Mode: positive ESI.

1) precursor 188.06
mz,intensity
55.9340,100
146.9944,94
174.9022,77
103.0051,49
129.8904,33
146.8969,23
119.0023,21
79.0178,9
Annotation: Reads as inorganic or metal-containing ion. A better scan would help confirm this. Eluted at 1.6 min.

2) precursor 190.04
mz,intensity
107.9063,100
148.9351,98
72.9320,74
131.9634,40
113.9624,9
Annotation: Reads as inorganic or metal-containing ion. A better scan would help confirm this. Eluted at 1.6 min.

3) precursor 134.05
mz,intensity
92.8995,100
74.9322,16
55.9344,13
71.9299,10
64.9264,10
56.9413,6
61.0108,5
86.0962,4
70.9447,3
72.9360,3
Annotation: Reads as inorganic or metal-containing ion. Eluted at 1.6 min.

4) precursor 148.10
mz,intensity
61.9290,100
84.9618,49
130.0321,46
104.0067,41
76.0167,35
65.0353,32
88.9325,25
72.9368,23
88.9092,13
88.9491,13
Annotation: Reads as inorganic or metal-containing ion. A better scan would help confirm this. Eluted at 1.6 min.

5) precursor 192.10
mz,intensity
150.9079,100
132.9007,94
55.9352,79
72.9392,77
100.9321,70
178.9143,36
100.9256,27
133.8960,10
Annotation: Reads as inorganic or metal-containing ion. The spectrum may be mixed. Eluted at 1.6 min.

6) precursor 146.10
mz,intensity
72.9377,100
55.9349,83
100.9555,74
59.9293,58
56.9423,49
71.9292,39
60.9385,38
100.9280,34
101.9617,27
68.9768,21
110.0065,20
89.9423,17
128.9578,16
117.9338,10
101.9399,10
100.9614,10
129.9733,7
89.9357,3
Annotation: Reads as inorganic or metal-containing ion. Eluted at 1.6 min.

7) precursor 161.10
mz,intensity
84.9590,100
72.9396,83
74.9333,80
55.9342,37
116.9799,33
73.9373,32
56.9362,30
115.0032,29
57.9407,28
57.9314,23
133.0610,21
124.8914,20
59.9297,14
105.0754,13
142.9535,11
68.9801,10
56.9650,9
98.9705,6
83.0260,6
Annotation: Reads as inorganic or metal-containing ion. A better scan would help confirm this. Eluted at 1.6 min.

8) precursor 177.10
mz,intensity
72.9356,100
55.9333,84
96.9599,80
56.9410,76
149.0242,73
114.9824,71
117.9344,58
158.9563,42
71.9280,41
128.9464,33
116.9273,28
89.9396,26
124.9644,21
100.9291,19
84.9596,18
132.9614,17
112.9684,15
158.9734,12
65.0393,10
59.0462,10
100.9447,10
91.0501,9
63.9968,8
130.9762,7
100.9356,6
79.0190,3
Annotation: Reads as inorganic or metal-containing ion. Eluted at 1.6 min.

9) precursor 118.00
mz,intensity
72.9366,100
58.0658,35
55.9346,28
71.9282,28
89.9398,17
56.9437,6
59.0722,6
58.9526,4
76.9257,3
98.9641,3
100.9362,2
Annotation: Reads as inorganic or metal-containing ion. Eluted at 1.6 min.

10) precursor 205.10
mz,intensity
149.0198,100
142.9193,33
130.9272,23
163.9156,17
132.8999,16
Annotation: Reads as inorganic or metal-containing ion. A better scan would help confirm this. Eluted at 1.6 min.

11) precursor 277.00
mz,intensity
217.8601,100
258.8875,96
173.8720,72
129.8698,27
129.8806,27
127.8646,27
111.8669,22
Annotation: Reads as inorganic or metal-containing ion. Eluted at 1.6 min.

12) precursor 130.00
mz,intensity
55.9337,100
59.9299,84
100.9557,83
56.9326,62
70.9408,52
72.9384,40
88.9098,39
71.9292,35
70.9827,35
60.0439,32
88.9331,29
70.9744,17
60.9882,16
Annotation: Reads as inorganic or metal-containing ion. A better scan would help confirm this. Eluted at 1.6 min.

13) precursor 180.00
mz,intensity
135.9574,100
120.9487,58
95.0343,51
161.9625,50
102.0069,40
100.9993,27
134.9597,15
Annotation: Reads as inorganic or metal-containing ion. A better scan would help confirm this. Eluted at 1.6 min.

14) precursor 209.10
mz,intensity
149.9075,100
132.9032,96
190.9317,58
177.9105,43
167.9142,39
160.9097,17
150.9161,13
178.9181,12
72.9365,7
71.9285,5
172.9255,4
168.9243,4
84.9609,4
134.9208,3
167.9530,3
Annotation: Reads as inorganic or metal-containing ion. The spectrum may be mixed. Eluted at 1.6 min.

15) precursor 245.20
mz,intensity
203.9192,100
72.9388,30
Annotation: Reads as inorganic or metal-containing ion. A better scan would help confirm this. Eluted at 1.6 min.

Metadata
MS platform: ABI Sciex 5600 TripleTOF
Run type: standard
Sample: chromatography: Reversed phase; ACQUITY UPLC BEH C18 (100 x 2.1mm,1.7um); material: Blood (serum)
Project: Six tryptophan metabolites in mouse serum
